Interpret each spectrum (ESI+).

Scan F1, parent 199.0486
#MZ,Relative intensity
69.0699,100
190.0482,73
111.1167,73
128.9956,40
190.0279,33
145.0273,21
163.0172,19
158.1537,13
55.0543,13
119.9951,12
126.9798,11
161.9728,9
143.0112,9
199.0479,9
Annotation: Formula: undetermined. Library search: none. The spectrum may be mixed. RT 21.0 min. Energy setting: 40.

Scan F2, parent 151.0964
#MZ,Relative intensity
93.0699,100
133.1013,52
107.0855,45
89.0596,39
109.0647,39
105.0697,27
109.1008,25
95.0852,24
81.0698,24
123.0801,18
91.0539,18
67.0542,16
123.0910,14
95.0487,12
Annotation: C6H15O4+; most likely C6H14O4 as [M+H]+. No structure assigned. Much of the strong signal is not assigned to this ion. The spectrum may be mixed. RT 21.0 min. Energy setting: 40.

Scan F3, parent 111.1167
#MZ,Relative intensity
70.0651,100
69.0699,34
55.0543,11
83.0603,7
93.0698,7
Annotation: Losses from the precursor: C3H6 to 69.0699. Small ions: 69.0699 C5H9+, 55.0543 C4H7+. Formula: undetermined. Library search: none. The spectrum may be mixed. RT 21.0 min. Energy setting: 40.

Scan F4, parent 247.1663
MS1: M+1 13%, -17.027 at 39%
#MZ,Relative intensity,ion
124.0868,100,C6H10N3+
148.0866,4,C8H10N3+ (loss of C4H9N3)
206.1396,2,
107.0606,2,
165.1133,2,
83.0604,2,
72.0414,1,
199.2094,1,
232.0263,1,
128.9640,1,
Annotation: Tentative composition C12H19N6+. Estimated probability 0.74. RT 21.0 min. Energy setting: 40.

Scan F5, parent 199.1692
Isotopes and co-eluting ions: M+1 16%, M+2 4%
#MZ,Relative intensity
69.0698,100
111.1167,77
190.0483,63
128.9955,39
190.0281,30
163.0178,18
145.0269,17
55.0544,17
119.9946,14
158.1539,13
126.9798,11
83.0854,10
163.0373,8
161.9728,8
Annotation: Composition C12H23O2+; not identified further. RT 21.0 min. Energy setting: 40.

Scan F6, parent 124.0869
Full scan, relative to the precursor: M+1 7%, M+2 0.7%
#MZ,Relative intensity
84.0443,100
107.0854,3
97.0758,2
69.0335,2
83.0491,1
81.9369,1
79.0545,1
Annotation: Tentative composition C6H10N3+. May be an in-source fragment. Much of the strong signal is not assigned to this ion. RT 21.0 min. Energy setting: 40.

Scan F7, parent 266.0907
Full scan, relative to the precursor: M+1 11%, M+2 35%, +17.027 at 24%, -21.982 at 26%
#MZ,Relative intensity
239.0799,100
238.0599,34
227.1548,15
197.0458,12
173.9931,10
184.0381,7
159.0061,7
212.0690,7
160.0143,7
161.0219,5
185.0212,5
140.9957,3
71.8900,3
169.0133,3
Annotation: Losses from the precursor: HCN to 239.0799, C2H4 to 238.0599. Formula: undetermined. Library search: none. RT 21.0 min. Energy setting: 40.

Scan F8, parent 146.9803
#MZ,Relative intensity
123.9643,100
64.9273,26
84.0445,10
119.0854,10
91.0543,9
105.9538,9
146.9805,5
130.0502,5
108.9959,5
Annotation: Reads as inorganic or metal-containing ion. Estimated probability 0.80. RT 21.0 min. Energy setting: 40.

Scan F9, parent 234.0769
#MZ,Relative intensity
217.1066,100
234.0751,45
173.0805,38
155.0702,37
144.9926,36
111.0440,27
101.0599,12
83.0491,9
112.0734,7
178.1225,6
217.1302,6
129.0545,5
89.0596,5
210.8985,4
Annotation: Tentative composition C7H17NNaO4S+. The spectrum may be mixed. RT 21.0 min. Energy setting: 40.

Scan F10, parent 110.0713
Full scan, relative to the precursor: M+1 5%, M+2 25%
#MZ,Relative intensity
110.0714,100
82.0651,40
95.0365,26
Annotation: C5H8N3+; most likely C5H7N3 as [M+H]+. No structure assigned. RT 21.0 min. Energy setting: 40.

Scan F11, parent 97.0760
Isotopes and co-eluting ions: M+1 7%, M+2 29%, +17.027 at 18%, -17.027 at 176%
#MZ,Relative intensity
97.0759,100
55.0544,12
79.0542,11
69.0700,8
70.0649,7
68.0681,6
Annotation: C5H9N2+; most likely C5H8N2 as [M+H]+. No structure assigned. RT 21.0 min. Energy setting: 40.

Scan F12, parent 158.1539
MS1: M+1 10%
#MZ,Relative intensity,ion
158.1539,100,C9H20NO+ (precursor)
102.0913,30,C5H12NO+ (loss of C4H8)
88.0392,25,
57.0700,11,C4H9+
112.0755,8,
70.0286,4,
99.0074,3,
72.0808,3,C4H10N+ (loss of C5H10O)
75.9353,3,
58.0652,3,C3H8N+
116.9616,3,
98.0961,2,C6H12N+ (loss of C3H8O)
60.0445,2,C2H6NO+ (loss of C7H14)
70.0654,2,C4H8N+ (loss of C5H12O)
Annotation: C9H20NO+; most likely C9H19NO as [M+H]+. No structure assigned. Estimated probability 0.84. RT 21.0 min. Energy setting: 40.

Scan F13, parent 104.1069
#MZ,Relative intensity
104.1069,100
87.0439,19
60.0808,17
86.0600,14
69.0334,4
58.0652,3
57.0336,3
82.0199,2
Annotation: Composition C5H14NO+; not identified further. The spectrum may be mixed. RT 21.0 min. Energy setting: 40.

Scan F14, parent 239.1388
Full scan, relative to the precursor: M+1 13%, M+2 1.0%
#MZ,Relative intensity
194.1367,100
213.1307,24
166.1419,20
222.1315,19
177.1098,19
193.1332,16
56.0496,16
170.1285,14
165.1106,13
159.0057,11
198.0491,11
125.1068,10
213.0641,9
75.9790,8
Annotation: Tentative composition C12H19N2O3+. This ion alone may not settle the call. Much of the strong signal is not assigned to this ion. RT 21.0 min. Energy setting: 40.

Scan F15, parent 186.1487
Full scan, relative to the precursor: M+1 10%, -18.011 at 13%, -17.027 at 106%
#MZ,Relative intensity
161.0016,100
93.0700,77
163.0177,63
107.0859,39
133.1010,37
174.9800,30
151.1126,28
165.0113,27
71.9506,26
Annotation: Composition C10H20NO2+; not identified further. RT 21.0 min. Energy setting: 40.

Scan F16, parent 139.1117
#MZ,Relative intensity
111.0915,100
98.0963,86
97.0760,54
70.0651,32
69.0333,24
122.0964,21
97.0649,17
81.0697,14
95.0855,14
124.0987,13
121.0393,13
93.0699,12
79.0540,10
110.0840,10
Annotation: Small ions: 111.0915 C6H11N2+, 98.0963 C6H12N+, 97.0760 C5H9N2+, 97.0649 C6H9O+, 95.0855 C7H11+, 93.0699 C7H9+, 81.0697 C6H9+, 79.0540 C6H7+, 70.0651 C4H8N+, 69.0333 C4H5O+. Often a marker: 70.0651 (proline immonium); isomers are possible. Formula: undetermined. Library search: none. The spectrum may be mixed. RT 21.0 min. Energy setting: 40.

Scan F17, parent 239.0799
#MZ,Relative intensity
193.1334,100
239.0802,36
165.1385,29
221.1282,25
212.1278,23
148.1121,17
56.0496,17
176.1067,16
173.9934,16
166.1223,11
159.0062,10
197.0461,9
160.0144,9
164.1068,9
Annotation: Small ions: 164.1068 C10H14NO+, 56.0496 C3H6N+. Formula: undetermined. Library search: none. The spectrum may be mixed. RT 21.1 min. Energy setting: 40.

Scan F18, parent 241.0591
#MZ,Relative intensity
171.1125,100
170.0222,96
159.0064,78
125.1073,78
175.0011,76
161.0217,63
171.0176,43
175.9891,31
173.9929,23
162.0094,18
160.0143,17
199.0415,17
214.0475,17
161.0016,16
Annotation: Formula: undetermined. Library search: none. The spectrum may be mixed. RT 21.1 min. Energy setting: 40.

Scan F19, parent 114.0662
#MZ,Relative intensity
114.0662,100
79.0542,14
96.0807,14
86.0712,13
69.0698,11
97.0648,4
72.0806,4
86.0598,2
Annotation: Tentative composition C4H8N3O+. The call may need more than this one scan. The spectrum may be mixed. RT 21.1 min. Energy setting: 40.

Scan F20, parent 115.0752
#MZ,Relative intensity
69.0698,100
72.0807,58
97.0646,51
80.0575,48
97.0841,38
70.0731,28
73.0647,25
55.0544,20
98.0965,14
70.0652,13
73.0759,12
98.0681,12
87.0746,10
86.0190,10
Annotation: Losses from the precursor: H2O to 97.0646, CH2O2 to 69.0698. Small ions: 97.0646 C6H9O+, 73.0759 C3H9N2+, 73.0647 C4H9O+, 70.0652 C4H8N+, 69.0698 C5H9+, 55.0544 C4H7+. Formula: undetermined. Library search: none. The spectrum may be mixed. RT 21.1 min. Energy setting: 40.

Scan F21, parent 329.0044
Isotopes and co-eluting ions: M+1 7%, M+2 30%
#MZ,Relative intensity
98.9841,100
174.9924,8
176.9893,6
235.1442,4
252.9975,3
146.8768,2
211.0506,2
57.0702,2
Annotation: Formula candidates: C6H11N4O8P2+ (score 0.88, explains 66%). The first would be C6H10N4O8P2 as [M+H]+. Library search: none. RT 21.1 min. Energy setting: 40.

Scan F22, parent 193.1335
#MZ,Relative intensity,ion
193.1337,100,C11H17N2O+ (precursor)
115.9640,82,
165.1384,68,C10H17N2+ (loss of CO)
133.9745,20,
97.0884,19,
116.9717,14,
124.1117,13,C8H14N+ (loss of C3H3NO)
110.0597,13,C6H8NO+ (loss of C5H9N)
148.1118,12,C10H14N+ (loss of CH3NO)
169.9854,12,
59.0492,12,C3H7O+
125.0835,12,
107.0853,11,C8H11+ (loss of C3H6N2O)
82.0649,11,C5H8N+
Annotation: Composition C11H17N2O+; not identified further. Estimated probability 0.94. The spectrum may be mixed. RT 21.1 min. Energy setting: 40.

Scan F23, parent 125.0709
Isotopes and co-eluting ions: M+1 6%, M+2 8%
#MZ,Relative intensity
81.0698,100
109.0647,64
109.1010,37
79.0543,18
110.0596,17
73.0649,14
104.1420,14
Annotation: C6H9N2O+; most likely C6H8N2O as [M+H]+. No structure assigned. RT 21.1 min. Energy setting: 40.

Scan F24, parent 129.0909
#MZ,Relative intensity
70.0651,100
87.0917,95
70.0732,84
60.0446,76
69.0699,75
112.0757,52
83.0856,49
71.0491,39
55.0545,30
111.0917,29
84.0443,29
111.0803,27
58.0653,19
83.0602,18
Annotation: Losses from the precursor: CH2O2 to 83.0856, C2H4O2 to 69.0699. Small ions: 111.0803 C7H11O+, 87.0917 C4H11N2+, 84.0443 C4H6NO+, 83.0856 C6H11+, 83.0602 C4H7N2+, 71.0491 C4H7O+, 70.0651 C4H8N+, 69.0699 C5H9+, 60.0446 C2H6NO+, 58.0653 C3H8N+, 55.0545 C4H7+. Often a marker: 84.0443 (glutamate or glutamine fragment), 70.0651 (proline immonium); isomers are possible. Formula: undetermined. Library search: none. The spectrum may be mixed. RT 21.1 min. Energy setting: 40.

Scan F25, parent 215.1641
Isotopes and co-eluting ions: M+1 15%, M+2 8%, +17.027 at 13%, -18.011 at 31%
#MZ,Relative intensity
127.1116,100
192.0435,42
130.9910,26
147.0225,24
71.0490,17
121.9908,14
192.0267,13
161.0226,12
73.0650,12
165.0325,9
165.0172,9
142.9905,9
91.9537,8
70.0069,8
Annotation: Tentative composition C12H23O3+. RT 21.1 min. Energy setting: 40.

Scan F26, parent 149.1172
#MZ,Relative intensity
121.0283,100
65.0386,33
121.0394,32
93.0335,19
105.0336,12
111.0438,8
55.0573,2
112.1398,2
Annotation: Tentative composition C7H17O3+. The spectrum may be mixed. RT 21.1 min. Energy setting: 40.

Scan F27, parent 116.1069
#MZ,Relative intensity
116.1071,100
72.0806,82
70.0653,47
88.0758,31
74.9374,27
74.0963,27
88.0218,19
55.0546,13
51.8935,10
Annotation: Losses from the precursor: C2H4 to 88.0758, C2H2O to 74.0963, C2H6O to 70.0653. Formula candidates: C6H14NO+ (score 0.78, explains 70%). Under C6H14NO+: main product ions: 88.0758 C4H10NO+, 74.0963 C4H12N+, 72.0806 C4H10N+, 70.0653 C4H8N+, 55.0546 C4H7+. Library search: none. The spectrum may be mixed. RT 21.1 min. Energy setting: 40.

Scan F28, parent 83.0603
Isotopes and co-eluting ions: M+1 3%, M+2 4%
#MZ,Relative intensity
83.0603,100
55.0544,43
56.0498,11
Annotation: C4H7N2+; most likely C4H6N2 as [M+H]+. No structure assigned. RT 21.1 min. Energy setting: 40.

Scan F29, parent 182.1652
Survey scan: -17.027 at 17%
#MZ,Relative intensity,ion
139.1230,100,C8H15N2+ (loss of C2H5N)
111.0915,21,C6H11N2+ (loss of C4H9N)
97.0761,14,C5H9N2+ (loss of C5H11N)
98.0964,13,C6H12N+ (loss of C4H8N2)
116.9719,10,
140.0817,9,
172.9849,9,
139.9881,9,
159.0065,9,
70.0653,7,C4H8N+
182.1666,6,C10H20N3+ (precursor)
125.9715,5,
164.9727,5,
72.0806,5,C4H10N+
Annotation: C10H20N3+; most likely C10H19N3 as [M+H]+. No structure assigned. Estimated probability 0.79. RT 21.1 min. Energy setting: 40.

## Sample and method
MS platform: Thermo Q Exactive HF-X Orbitrap
Sample metadata: run type: pooled QC; method: data-dependent MS/MS, positive mode; material: Brain; chromatography: HILIC; SeQuant ZIC- pHILIC (150 x 2.1mm,5um)
Dataset: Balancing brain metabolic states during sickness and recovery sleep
